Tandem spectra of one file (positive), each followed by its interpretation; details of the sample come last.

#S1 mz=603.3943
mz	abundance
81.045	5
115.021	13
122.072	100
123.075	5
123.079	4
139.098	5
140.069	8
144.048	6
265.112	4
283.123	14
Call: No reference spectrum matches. No formula scored well. Small ions: 122.072 C6H8N3+, 81.045 C4H5N2+. RT 316 s.

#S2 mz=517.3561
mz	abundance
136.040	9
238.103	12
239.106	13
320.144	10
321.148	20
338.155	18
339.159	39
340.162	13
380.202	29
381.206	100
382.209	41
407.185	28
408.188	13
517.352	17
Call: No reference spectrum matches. No formula scored well. RT 318 s.

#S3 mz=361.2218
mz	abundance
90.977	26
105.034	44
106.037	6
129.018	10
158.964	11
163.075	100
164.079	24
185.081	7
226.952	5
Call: Likely Tributyl citrate, CCCCOC(=O)CC(O)(CC(=O)OCCCC)C(=O)OCCCC or a close isomer (C18H32O7, [M+H]+). Confidence 0.72. RT 350 s.
Fragment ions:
  185.081 = C9H13O4+
  163.075 = C10H11O2+
  129.018 = C5H5O4+
  105.034 = C7H5O+
Candidates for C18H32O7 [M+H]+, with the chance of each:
  Tributyl citrate, CCCCOC(=O)CC(O)(CC(=O)OCCCC)C(=O)OCCCC, p=0.49
  tris(2-methylpropyl) 2-hydroxypropane-1,2,3-tricarboxylate, CC(C)COC(=O)CC(O)(CC(=O)OCC(C)C)C(=O)OCC(C)C, p=0.10
  dibutyl 2-(1-butylperoxyethenyl)-2-hydroxybutanedioate, C=C(OOCCCC)C(O)(CC(=O)OCCCC)C(=O)OCCCC, p=0.10
  CCCCOC(=O)CC(O)(CC(=O)OCC(C)C)C(=O)OCC(C)C, p=0.04
  CCCCOC(=O)CC(O)(CC(=O)OCC(C)C)C(=O)OCCCC, p=0.03
  something else, p=0.24

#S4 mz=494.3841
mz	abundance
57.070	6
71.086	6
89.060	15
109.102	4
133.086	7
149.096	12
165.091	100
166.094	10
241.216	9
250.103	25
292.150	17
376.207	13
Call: Likely formula C29H48O5 ([M+NH4]+, ion C29H52NO5+). Confidence 0.86. RT 355 s.
Fragment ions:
  241.216 = C15H29O2+
  165.091 = C10H13O2+
  149.096 = C10H13O+
  109.102 = C8H13+
  71.086 = C5H11+
  57.070 = C4H9+
Candidates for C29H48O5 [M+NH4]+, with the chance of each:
  Cc1c(C)c2c(c(C)c1O)CCC(C)(CCCC(C)CCCC(C)(O)CCCC(C)C(=O)O)O2 (in silico), p=0.09
  CC1=C(C)C(=O)C(CCC(C)(O)CCCC(C)CCCC(C)CCCC(C)C(=O)O)=C(C)C1=O, p=0.04
  something else, p=0.87

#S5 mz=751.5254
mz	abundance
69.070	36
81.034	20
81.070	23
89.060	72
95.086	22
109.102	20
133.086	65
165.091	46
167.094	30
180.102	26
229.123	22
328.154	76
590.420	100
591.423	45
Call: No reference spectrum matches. Ranked ion formulas (unconfirmed): C38H76N2O10P+ (97% of fragment height). Small ions: 133.086 C6H13O3+, 109.102 C8H13+, 95.086 C7H11+, 89.060 C4H9O2+, 81.070 C6H9+, 81.034 C5H5O+, 69.070 C5H9+. Possible markers: 133.086 (polyethylene glycol unit), 89.060 (polyethylene glycol unit). RT 365 s.

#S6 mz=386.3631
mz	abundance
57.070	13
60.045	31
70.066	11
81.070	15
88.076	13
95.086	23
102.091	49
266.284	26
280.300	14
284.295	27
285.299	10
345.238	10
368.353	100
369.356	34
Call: Likely the lipid Cer 23:0;O2 (C23H47NO3, [M+H]+). Confidence 0.75. RT 398 s.
Fragment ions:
  368.353 = C23H46NO2+
  284.295 = C18H38NO+
  280.300 = C19H38N+
  266.284 = C18H36N+
  102.091 = C5H12NO+
  95.086 = C7H11+
  88.076 = C4H10NO+
  81.070 = C6H9+
  70.066 = C4H8N+
  60.045 = C2H6NO+
  57.070 = C4H9+

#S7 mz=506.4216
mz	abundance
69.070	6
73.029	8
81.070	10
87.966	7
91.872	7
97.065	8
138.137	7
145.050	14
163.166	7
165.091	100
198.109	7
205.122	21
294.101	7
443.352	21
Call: Best ion formula, uncertain: C31H56NO4+. Confidence 0.63. RT 422 s.
Fragment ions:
  443.352 = C29H47O3+
  205.122 = C13H17O2+
  165.091 = C10H13O2+
  145.050 = C6H9O4+
  97.065 = C6H9O+
  81.070 = C6H9+
  73.029 = C3H5O2+
  69.070 = C5H9+
Candidates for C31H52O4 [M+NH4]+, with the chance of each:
  alpha-tocopheryloxyacetic acid, Cc1c(C)c2c(c(C)c1OCC(=O)O)CCC(C)(CCCC(C)CCCC(C)CCCC(C)C)O2, p=0.05
  CC(=O)OC1Cc2c(C)c(O)c(C)c(C)c2OC1(C)CCCC(C)CCCC(C)CCCC(C)C, p=0.04
  Cc1c(C)c2c(c(C)c1OCCCCCCC(=O)O)CCC(C)(CCCC(C)CCCC(C)C)O2, p=0.03
  something else, p=0.88

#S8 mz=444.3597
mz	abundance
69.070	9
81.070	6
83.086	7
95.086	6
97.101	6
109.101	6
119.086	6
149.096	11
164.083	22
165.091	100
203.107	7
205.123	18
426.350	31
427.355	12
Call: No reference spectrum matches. Ranked ion formulas (unconfirmed): C27H46N3O2+ (91% of fragment height). Top candidate: [M+H]+ of C27H45N3O2. Assuming C27H46N3O2+: fragments: 426.350 C27H44N3O+, 205.123 C13H17O2+, 203.107 C13H15O2+, 165.091 C10H13O2+, 149.096 C10H13O+, 119.086 C9H11+, 109.101 C8H13+, 97.101 C7H13+, 95.086 C7H11+, 83.086 C6H11+, 81.070 C6H9+, 69.070 C5H9+. Neutral losses: H2O to 426.350. RT 434 s.

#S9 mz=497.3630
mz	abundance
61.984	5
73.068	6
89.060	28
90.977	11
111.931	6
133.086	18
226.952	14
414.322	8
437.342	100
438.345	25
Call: Best ion formula, uncertain: C30H50NaO4+. Confidence 0.54. RT 436 s.
Fragment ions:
  437.342 = C30H45O2+

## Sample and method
Organism: Homo sapiens
MS platform: Q Exactive
Study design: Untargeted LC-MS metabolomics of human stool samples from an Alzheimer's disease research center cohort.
Material: stool
Title: U19 Stanford ADRC Samples
Accession: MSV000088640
